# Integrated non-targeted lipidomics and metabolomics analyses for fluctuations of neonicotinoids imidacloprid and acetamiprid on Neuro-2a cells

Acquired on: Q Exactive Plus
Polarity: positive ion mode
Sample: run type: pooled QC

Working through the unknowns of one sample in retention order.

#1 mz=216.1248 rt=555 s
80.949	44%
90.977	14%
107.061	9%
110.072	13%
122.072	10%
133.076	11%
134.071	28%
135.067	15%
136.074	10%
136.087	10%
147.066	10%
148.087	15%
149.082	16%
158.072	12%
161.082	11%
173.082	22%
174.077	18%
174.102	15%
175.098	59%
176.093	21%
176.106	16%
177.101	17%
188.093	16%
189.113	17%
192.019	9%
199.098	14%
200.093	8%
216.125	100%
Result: Tentative composition C11H14N5+. This spectrum alone may not be enough to confirm it. Estimated probability 0.80.
Peak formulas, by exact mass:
- 216.125 C11H14N5+ precursor
- 199.098 C11H11N4+
- 189.113 C10H13N4+
- 188.093 C9H10N5+
- 176.106 C9H12N4+•
- 176.093 C8H10N5+
- 175.098 C9H11N4+
- 174.077 C8H8N5+
- 173.082 C9H9N4+
- 161.082 C8H9N4+
- 158.072 C9H8N3+
- 149.082 C7H9N4+
- 148.087 C8H10N3+
- 147.066 C7H7N4+
- 136.087 C7H10N3+
- 136.074 C6H8N4+•
- 135.067 C6H7N4+
- 134.071 C7H8N3+
- 133.076 C8H9N2+
- 122.072 C6H8N3+
- 110.072 C5H8N3+
- 107.061 C6H7N2+

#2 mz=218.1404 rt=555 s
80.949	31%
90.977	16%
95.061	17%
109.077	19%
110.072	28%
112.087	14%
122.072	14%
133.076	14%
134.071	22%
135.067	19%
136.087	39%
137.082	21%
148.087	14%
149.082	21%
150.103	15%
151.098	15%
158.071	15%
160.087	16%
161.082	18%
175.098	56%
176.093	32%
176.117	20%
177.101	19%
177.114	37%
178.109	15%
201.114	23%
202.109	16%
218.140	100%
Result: Tentative composition C11H16N5+. This spectrum alone may not be enough to confirm it. Estimated probability 0.67.
Peak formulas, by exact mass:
- 218.140 C11H16N5+ precursor
- 202.109 C10H12N5+
- 201.114 C11H13N4+
- 178.109 C8H12N5+
- 175.098 C9H11N4+
- 161.082 C8H9N4+
- 160.087 C9H10N3+
- 158.071 C9H8N3+
- 151.098 C7H11N4+
- 150.103 C8H12N3+
- 149.082 C7H9N4+
- 148.087 C8H10N3+
- 137.082 C6H9N4+
- 136.087 C7H10N3+
- 135.067 C6H7N4+
- 134.071 C7H8N3+
- 133.076 C8H9N2+
- 122.072 C6H8N3+
- 112.087 C5H10N3+
- 110.072 C5H8N3+
- 109.077 C6H9N2+
- 95.061 C5H7N2+

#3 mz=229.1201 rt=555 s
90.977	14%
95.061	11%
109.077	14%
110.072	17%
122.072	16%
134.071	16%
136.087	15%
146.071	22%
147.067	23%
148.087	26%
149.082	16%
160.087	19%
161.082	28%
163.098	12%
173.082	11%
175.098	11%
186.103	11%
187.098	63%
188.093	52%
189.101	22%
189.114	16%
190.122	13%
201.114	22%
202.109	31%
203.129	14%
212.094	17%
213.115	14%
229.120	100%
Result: Tentative composition C11H13N6+. This spectrum alone may not be enough to confirm it. Estimated probability 0.74.
Peak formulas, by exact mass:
- 229.120 C11H13N6+ precursor
- 212.094 C11H10N5+
- 202.109 C10H12N5+
- 189.114 C10H13N4+
- 189.101 C9H11N5+•
- 187.098 C10H11N4+
- 175.098 C9H11N4+
- 173.082 C9H9N4+
- 163.098 C8H11N4+
- 161.082 C8H9N4+
- 160.087 C9H10N3+
- 149.082 C7H9N4+
- 148.087 C8H10N3+
- 147.067 C7H7N4+
- 146.071 C8H8N3+
- 136.087 C7H10N3+
- 134.071 C7H8N3+
- 122.072 C6H8N3+
- 110.072 C5H8N3+
- 109.077 C6H9N2+
- 95.061 C5H7N2+
